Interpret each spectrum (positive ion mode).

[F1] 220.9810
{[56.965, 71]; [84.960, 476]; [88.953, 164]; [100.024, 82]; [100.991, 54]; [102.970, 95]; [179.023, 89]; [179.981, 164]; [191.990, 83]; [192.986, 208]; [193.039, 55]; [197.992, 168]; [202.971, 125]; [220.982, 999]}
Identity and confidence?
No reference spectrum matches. No confident formula. Mass differences fit H2O to 202.971, CO to 192.986. Retention 19 s.

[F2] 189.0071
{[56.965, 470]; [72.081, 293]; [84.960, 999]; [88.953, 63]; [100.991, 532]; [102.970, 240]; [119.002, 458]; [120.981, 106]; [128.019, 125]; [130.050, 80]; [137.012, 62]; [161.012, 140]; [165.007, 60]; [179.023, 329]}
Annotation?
Reads as calcium adduct ion (CaC5H9O5+). Retention 20 s.

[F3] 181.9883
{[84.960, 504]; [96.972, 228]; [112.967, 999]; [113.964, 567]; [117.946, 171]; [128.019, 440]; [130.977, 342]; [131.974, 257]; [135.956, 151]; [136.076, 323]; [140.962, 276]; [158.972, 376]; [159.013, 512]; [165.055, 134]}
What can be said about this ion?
Reads as inorganic or metal-containing ion. Retention 20 s.

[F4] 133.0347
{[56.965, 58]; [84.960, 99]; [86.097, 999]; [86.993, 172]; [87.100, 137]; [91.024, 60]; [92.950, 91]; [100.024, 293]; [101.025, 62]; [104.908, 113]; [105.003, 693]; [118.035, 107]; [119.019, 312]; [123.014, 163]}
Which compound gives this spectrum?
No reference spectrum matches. No confident formula. Mass differences fit C2H4 to 105.003, C2H6O to 86.993. Retention 20 s.

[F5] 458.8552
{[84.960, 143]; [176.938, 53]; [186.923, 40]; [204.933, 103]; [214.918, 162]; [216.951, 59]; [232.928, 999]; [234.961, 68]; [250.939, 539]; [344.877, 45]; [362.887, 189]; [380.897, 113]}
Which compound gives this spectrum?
Reads as inorganic or metal-containing ion. Retention 20 s.

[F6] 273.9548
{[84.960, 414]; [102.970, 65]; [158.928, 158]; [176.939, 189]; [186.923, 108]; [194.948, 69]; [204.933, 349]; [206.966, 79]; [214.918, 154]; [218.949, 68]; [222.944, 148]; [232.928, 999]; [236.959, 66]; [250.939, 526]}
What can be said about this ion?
Reads as inorganic or metal-containing ion. Retention 21 s.

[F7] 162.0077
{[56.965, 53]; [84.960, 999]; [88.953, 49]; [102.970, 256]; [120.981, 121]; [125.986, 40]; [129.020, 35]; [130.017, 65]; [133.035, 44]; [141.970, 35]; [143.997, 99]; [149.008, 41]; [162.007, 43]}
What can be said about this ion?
Reads as inorganic or metal-containing ion. Retention 21 s.

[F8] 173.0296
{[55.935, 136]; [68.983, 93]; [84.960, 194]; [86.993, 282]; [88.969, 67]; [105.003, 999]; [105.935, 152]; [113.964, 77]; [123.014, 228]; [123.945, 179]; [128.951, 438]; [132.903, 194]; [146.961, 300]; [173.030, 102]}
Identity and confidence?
Reads as inorganic or metal-containing ion. This scan alone may not settle the call. Retention 22 s.

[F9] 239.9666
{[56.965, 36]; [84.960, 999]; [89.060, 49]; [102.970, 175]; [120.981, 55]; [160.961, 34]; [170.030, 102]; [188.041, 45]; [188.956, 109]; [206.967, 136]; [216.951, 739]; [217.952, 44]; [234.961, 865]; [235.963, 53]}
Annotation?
Reads as inorganic or metal-containing ion. Retention 22 s.

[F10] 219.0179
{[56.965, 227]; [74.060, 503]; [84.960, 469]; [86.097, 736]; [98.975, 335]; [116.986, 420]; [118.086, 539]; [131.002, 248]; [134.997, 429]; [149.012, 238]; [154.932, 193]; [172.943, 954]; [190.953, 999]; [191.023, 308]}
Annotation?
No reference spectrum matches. No confident formula. Mass differences fit CO to 191.023, C6H10O5 to 56.965. Retention 22 s.

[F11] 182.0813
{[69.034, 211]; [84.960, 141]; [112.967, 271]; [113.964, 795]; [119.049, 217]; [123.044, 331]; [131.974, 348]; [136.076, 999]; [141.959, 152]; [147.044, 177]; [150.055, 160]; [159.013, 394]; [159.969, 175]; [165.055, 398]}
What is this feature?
Likely Tyrosine, NC(Cc1ccc(O)cc1)C(=O)O (C9H11NO3, [M+H]+). Retention 23 s.
Possible structures for C9H11NO3 [M+H]+ (probability): Tyrosine, NC(Cc1ccc(O)cc1)C(=O)O: 0.74; something else: 0.26
Peak formulas, by exact mass: 69.034: C4H5O+; 119.049: C8H7O+; 123.044: C7H7O2+; 136.076: C8H10NO+ tyrosine immonium; 147.044: C9H7O2+; 150.055: C8H8NO2+; 165.055: C9H9O3+

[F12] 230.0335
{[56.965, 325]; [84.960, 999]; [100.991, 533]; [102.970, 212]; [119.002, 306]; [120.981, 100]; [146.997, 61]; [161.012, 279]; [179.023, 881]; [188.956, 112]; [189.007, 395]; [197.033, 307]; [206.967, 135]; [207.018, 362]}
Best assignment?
Reads as calcium adduct ion (CaC7H12NO5+). Retention 23 s.

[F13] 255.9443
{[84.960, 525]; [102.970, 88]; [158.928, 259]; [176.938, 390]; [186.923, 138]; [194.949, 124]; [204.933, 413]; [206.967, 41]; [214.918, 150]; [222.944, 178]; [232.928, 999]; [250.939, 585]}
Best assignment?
Reads as inorganic or metal-containing ion. Retention 24 s.

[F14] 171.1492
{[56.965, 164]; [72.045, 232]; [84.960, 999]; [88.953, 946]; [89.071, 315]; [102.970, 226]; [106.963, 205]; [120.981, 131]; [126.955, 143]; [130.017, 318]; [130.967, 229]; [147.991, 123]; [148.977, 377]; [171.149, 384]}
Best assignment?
Tentative composition C9H19N2O+. Much of the strong signal is not assigned to this ion. Retention 25 s.

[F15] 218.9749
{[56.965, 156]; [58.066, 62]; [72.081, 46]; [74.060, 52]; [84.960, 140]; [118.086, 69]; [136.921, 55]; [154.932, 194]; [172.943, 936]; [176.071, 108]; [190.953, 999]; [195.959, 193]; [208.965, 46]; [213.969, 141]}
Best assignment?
Reads as inorganic or metal-containing ion. Retention 25 s.

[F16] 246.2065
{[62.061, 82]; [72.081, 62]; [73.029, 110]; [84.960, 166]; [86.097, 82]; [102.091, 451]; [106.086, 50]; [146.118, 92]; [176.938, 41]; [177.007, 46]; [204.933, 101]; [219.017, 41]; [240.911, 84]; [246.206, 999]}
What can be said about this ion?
Tentative composition C13H28NO3+. Retention 25 s.
Peak formulas, by exact mass: 62.061: C2H8NO+; 72.081: C4H10N+; 73.029: C3H5O2+; 86.097: C5H12N+; 102.091: C5H12NO+; 106.086: C4H12NO2+; 146.118: C7H16NO2+; 246.206: C13H28NO3+ (precursor)

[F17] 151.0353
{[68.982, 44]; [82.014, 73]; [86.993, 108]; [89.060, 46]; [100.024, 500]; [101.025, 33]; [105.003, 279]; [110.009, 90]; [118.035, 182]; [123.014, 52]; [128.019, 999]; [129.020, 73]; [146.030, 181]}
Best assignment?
Reads as magnesium adduct ion (MgC5H7N2O2+). Retention 25 s.

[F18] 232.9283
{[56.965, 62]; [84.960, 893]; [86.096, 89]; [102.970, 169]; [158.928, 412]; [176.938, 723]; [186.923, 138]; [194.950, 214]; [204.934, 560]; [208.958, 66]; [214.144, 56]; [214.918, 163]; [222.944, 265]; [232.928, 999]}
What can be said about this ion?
Reads as inorganic or metal-containing ion. Retention 26 s.

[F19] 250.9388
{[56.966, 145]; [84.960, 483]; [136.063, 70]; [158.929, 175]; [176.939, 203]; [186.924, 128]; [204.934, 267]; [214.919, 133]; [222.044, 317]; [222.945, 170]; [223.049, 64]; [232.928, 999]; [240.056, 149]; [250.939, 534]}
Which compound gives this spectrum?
Reads as inorganic or metal-containing ion. Retention 28 s.

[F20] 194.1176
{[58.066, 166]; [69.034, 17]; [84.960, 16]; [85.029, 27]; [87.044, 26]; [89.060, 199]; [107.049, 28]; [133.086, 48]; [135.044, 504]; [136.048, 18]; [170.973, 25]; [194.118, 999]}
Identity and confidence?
[M]+ of C11H16NO2; best candidate, uncertain: (4-carboxyphenyl)methyl-trimethylazanium, C[N+](C)(C)Cc1ccc(C(=O)O)cc1. Retention 29 s.
Possible structures for C11H16NO2 [M]+ (probability): (4-carboxyphenyl)methyl-trimethylazanium, C[N+](C)(C)Cc1ccc(C(=O)O)cc1: 0.53; (3-carboxyphenyl)methyl-trimethylazanium, C[N+](C)(C)Cc1cccc(C(=O)O)c1: 0.06; something else: 0.41
Peak formulas, by exact mass: 58.066: C3H8N+; 85.029: C4H5O2+; 87.044: C4H7O2+; 107.049: C7H7O+; 135.044: C8H7O2+; 194.118: C11H16NO2+ (precursor)

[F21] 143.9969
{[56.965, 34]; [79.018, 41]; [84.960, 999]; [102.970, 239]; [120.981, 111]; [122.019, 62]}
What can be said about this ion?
Reads as inorganic or metal-containing ion. Retention 30 s.

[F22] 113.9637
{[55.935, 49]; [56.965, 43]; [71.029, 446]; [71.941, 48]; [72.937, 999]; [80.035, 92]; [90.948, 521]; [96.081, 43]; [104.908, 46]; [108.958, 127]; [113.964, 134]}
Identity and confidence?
Reads as iron adduct ion (FeC2H4NO+). Retention 30 s.

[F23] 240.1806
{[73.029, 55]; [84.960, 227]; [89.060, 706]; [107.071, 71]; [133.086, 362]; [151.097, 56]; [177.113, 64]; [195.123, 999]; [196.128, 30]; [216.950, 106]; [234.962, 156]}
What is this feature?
Likely 3,6,9,12-Tetraoxatetradecan-1-ol, CCOCCOCCOCCOCCO (C10H22O5, [M+NH4]+). Class: Organooxygen compounds. Retention 30 s.
Possible structures for C10H22O5 [M+NH4]+ (probability): 3,6,9,12-Tetraoxatetradecan-1-ol, CCOCCOCCOCCOCCO: 0.72; something else: 0.28
Peak formulas, by exact mass: 73.029: C3H5O2+; 89.060: C4H9O2+; 107.071: C4H11O3+; 151.097: C6H15O4+; 177.113: C8H17O4+; 195.123: C8H19O5+

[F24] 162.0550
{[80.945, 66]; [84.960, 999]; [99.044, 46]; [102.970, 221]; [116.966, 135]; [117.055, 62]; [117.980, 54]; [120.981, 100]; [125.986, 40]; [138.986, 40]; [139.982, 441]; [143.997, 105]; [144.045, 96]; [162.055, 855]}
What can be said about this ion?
Tentative composition C9H8NO2+. May be an in-source fragment. Much of the strong signal is not assigned to this ion. Retention 31 s.

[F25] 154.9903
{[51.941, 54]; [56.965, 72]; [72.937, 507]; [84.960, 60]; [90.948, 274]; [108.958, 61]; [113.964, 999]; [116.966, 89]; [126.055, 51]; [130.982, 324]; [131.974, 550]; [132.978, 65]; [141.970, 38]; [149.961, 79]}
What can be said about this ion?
Reads as inorganic or metal-containing ion. Retention 31 s.

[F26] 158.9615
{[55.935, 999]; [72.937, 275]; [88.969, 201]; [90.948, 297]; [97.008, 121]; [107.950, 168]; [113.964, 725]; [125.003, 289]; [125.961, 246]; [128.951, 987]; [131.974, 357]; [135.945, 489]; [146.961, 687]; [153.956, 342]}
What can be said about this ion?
Reads as inorganic or metal-containing ion. Retention 31 s.

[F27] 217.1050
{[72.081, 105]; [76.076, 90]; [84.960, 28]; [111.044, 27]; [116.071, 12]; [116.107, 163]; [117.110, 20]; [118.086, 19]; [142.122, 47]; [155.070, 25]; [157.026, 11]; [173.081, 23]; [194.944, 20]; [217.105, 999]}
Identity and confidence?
Tentative composition C9H14N4NaO+. This scan alone may not settle the call. Retention 32 s.

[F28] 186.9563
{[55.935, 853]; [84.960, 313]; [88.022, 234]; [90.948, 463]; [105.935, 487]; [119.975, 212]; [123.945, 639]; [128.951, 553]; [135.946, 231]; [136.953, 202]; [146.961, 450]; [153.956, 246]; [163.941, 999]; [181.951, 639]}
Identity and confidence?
Reads as inorganic or metal-containing ion. Retention 32 s.

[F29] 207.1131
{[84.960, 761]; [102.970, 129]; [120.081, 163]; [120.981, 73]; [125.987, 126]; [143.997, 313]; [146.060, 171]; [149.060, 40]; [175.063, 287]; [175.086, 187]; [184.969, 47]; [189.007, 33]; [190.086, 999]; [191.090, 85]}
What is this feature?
Tentative composition C11H15N2O2+. This ion alone may not settle the call. Retention 33 s.
Peak formulas, by exact mass: 120.081: C8H10N+; 146.060: C9H8NO+; 175.063: C10H9NO2+•; 175.086: C10H11N2O+; 190.086: C11H12NO2+

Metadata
Source given for the study: environmental samples
Instrument: Q Exactive
Preparation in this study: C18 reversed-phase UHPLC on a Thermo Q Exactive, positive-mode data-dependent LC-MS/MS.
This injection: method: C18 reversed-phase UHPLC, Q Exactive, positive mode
Project: EMP 500 Metabolomics
Tags: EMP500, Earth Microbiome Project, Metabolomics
